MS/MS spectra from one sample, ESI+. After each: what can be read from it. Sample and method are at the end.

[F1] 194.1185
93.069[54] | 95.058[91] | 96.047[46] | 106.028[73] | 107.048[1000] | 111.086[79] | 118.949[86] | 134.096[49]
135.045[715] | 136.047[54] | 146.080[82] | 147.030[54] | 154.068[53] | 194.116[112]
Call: The ion is C11H16NO2+. A better scan would help confirm this. Estimated probability 0.98. Retention 299 s.
Peak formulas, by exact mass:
- 194.116 = C11H16NO2+ (precursor)
- 135.045 = C8H7O2+ (loss of C3H9N)
- 134.096 = C9H12N+ (loss of C2H4O2)
- 107.048 = C7H7O+ (loss of C4H9NO)
Candidates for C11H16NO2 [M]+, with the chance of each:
- (4-carboxyphenyl)methyl-trimethylazanium, C[N+](C)(C)Cc1ccc(C(=O)O)cc1, p=24%
- not listed, p=76%

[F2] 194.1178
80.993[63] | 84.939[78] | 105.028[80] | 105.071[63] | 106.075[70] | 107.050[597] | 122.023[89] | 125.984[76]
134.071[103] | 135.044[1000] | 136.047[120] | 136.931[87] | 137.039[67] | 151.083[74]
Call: The ion is C11H16NO2+. A better scan would help confirm this. Estimated probability 0.98. Retention 224 s.
Peak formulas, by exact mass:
- 135.044 = C8H7O2+ (loss of C3H9N)
- 122.023 = C6H4NO2+ (loss of C5H12)
- 107.050 = C7H7O+ (loss of C4H9NO)

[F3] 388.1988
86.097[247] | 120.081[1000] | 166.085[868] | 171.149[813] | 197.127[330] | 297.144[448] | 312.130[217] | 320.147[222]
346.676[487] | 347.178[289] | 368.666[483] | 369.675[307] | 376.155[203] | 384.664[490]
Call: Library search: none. No formula scored well. Small ions: 120.081 C8H10N+, 86.097 C5H12N+. Retention 185 s.

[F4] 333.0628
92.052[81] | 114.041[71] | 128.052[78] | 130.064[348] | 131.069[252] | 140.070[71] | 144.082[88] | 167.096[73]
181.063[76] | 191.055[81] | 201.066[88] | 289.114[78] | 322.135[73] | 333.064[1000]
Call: The ion is C12H14N4NaO4S+. Another ion of the same compound would help confirm this. Retention 203 s.

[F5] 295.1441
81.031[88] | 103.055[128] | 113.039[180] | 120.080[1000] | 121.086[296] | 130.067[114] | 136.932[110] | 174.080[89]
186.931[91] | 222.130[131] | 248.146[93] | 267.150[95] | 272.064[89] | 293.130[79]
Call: Best ion formula, uncertain: C18H19N2O2+. Estimated probability 0.77. Retention 208 s.
Peak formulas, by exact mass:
- 267.150 = C17H19N2O+ (loss of CO)
- 120.080 = C8H10N+ (loss of C10H9NO2)
- 113.039 = C9H5+ (loss of C9H14N2O2)
- 103.055 = C8H7+ (loss of C10H12N2O2)

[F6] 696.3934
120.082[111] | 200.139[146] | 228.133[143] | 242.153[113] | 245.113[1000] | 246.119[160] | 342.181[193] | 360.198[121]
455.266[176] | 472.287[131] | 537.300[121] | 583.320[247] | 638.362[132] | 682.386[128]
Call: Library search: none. No formula scored well. Retention 210 s.

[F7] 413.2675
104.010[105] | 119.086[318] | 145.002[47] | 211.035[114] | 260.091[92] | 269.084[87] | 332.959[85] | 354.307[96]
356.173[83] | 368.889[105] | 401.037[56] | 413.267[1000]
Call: Best ion formula, uncertain: C24H38NaO4+. A better scan would help confirm this. Retention 340 s.

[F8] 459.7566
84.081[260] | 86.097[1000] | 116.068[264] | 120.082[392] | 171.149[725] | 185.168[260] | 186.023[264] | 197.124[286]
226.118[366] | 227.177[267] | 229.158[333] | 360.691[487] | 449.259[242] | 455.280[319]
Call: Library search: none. No formula scored well. Small ions: 120.082 C8H10N+, 86.097 C5H12N+, 84.081 C5H10N+. Retention 178 s.

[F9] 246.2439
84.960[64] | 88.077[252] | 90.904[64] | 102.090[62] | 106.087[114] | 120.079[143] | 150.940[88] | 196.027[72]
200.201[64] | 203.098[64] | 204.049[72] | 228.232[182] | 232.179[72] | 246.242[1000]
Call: The ion is C14H32NO2+. A better scan would help confirm this. Retention 218 s.

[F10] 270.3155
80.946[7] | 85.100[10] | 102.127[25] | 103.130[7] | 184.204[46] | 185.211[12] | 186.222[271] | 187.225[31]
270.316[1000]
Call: The ion is C18H40N+. A better scan would help confirm this. Estimated probability 0.95. Retention 324 s.
Peak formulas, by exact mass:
- 270.316 = C18H40N+ (precursor)
- 186.222 = C12H28N+ (loss of C6H12)
- 102.127 = C6H16N+ (loss of C12H24)

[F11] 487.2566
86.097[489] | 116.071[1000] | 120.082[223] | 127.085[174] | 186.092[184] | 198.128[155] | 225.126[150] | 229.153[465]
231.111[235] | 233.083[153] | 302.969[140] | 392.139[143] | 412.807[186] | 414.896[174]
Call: Best ion formula, uncertain: C25H35N4O6+. A better scan would help confirm this. Estimated probability 0.76. Retention 196 s.
Peak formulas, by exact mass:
- 233.083 = C14H9N4+
- 231.111 = C13H15N2O2+
- 225.126 = C14H15N3+•
- 198.128 = C14H16N+
- 186.092 = C12H12NO+
- 116.071 = C5H10NO2+
- 86.097 = C5H12N+

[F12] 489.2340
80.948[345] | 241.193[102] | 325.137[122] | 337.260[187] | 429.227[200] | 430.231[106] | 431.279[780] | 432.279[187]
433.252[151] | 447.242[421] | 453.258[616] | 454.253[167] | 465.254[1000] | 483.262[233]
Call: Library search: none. No formula scored well. Losses from the precursor: HCl to 453.258. Retention 289 s.

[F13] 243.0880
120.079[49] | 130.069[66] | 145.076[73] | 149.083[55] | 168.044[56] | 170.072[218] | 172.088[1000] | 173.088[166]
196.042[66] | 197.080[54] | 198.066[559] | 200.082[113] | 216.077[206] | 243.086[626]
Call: The ion is C12H11N4O2+. A better scan would help confirm this. Retention 179 s.

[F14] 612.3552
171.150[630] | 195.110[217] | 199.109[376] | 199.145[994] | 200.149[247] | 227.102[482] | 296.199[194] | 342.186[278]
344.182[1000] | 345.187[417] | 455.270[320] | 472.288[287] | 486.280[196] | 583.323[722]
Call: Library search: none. No formula scored well. Small ions: 171.150 C9H19N2O+. Retention 198 s.

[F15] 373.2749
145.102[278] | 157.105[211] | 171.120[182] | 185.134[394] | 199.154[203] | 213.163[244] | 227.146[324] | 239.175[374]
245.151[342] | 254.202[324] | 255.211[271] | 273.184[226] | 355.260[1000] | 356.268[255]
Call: The ion is C24H37O3+. Retention 288 s.

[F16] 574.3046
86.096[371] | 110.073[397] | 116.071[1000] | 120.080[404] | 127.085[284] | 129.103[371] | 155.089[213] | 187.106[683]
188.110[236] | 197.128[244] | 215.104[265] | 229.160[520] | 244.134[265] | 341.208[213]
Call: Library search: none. No formula scored well. Small ions: 129.103 C6H13N2O+, 120.080 C8H10N+, 116.071 C5H10NO2+, 86.096 C5H12N+. Retention 180 s.

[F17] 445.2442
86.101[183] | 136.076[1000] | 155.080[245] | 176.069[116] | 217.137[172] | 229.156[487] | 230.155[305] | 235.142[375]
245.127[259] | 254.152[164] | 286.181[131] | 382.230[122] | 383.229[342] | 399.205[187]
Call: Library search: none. Formula candidates: C23H33N4O5+ 0.08. Small ions: 136.076 C8H10NO+. Retention 188 s.

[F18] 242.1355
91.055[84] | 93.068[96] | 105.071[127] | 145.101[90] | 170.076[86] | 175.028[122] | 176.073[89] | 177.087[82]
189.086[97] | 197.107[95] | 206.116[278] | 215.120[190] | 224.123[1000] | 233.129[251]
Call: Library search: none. No formula scored well. Retention 295 s.

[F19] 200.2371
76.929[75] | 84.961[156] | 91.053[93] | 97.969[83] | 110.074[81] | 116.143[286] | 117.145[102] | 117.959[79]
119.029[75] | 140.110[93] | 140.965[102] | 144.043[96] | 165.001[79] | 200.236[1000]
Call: Best ion formula, uncertain: C13H30N+. Retention 230 s.

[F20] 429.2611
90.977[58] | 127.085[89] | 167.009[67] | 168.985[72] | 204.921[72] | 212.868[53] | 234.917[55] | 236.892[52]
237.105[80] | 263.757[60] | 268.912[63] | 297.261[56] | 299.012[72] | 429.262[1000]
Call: The ion is C24H38NaO5+. A better scan would help confirm this. Retention 266 s.

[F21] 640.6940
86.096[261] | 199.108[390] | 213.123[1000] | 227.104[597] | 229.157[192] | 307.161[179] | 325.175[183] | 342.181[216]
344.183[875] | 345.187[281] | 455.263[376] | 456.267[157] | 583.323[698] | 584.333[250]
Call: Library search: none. No formula scored well. Small ions: 86.096 C5H12N+. Retention 180 s.

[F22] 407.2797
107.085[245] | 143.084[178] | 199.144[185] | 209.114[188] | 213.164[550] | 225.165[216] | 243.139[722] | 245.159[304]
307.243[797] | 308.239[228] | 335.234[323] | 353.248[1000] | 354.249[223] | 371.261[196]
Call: The ion is C24H39O5+. A better scan would help confirm this. Retention 267 s.

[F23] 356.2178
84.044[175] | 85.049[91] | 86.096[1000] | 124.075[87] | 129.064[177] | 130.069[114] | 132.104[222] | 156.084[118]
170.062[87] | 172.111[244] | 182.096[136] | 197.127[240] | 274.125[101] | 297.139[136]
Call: Best ion formula, uncertain: C17H30N3O5+. Estimated probability 0.55. Retention 177 s.
Peak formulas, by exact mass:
- 197.127 = C10H17N2O2+ (loss of C7H13NO3)
- 182.096 = C13H12N+ (loss of C4H18N2O5)
- 172.111 = C12H14N+ (loss of C5H16N2O5)
- 124.075 = C7H10NO+
- 86.096 = C5H12N+
- 84.044 = C4H6NO+

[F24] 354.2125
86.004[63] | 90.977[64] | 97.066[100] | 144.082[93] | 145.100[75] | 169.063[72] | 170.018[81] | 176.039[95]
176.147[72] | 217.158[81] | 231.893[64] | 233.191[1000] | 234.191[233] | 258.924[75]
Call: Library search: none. No formula scored well. Small ions: 145.100 C11H13+, 97.066 C6H9O+. Retention 248 s.

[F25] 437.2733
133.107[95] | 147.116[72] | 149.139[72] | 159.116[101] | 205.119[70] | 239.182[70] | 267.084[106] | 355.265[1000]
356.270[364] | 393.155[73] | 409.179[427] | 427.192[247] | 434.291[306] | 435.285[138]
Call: Best ion formula, uncertain: C25H41O4S+. A better scan would help confirm this. Estimated probability 0.73. Retention 295 s.
Peak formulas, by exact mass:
- 355.265 = C21H39O2S+ (loss of C4H2O2)
- 239.182 = C15H27S+ (loss of C10H14O4)

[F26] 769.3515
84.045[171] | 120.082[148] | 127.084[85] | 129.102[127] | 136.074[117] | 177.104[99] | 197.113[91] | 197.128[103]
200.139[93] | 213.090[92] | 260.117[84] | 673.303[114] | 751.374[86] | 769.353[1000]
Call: Likely formula C39H50N6O9 ([M+Na]+, ion C39H50N6NaO9+). Another ion of the same compound would help confirm this. Estimated probability 0.72. Retention 210 s.
Peak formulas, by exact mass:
- 769.353 = C39H50N6NaO9+ (precursor)
- 200.139 = C9H18N3O2+
- 197.128 = C10H17N2O2+
- 136.074 = C6H11NNaO+
- 129.102 = C6H13N2O+
- 127.084 = C4H12N2NaO+
- 84.045 = C4H6NO+

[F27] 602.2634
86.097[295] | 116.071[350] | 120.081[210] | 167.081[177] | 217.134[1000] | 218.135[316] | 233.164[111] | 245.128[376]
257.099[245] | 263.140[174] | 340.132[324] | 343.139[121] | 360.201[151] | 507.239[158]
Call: Likely formula C29H39N5O7S ([M+H]+, ion C29H40N5O7S+). A better scan would help confirm this. Estimated probability 0.90. Retention 191 s.
Peak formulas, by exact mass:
- 343.139 = C17H19N4O4+
- 340.132 = C15H22N3O4S+
- 263.140 = C14H19N2O3+
- 257.099 = C16H17OS+
- 245.128 = C14H17N2O2+
- 233.164 = C14H21N2O+
- 217.134 = C13H17N2O+
- 167.081 = C8H11N2O2+
- 120.081 = C8H10N+
- 116.071 = C5H10NO2+
- 86.097 = C5H12N+
Candidates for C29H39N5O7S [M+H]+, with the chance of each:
- CSCCC(NC(=O)C1CCC(=O)N1)C(=O)N1CCCC1C(=O)NC(Cc1ccccc1)C(=O)N1CCCC1C(=O)O (in silico), p=18%
- not listed, p=82%

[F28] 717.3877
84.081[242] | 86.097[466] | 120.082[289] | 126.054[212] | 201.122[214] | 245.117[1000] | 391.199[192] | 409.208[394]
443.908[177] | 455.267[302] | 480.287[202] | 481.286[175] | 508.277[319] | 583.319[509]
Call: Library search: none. No formula scored well. Small ions: 86.097 C5H12N+, 84.081 C5H10N+. Retention 216 s.

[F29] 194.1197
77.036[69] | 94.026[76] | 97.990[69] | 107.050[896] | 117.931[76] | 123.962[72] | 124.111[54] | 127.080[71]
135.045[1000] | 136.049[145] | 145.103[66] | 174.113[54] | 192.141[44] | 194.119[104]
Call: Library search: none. No formula scored well. Losses from the precursor: C3H9N to 135.045. Small ions: 174.113 C8H16NO3+, 107.050 C7H7O+. Retention 266 s.

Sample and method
Organism or sample type: Bacteroides stercoris
Instrument: maXis
Material: bacterial culture
Method: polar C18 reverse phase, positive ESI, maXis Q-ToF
Extract: methanol
Medium: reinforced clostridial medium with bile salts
Strain: Bacteroides stercoris CC31F
Time: 72 h anaerobic incubation
Data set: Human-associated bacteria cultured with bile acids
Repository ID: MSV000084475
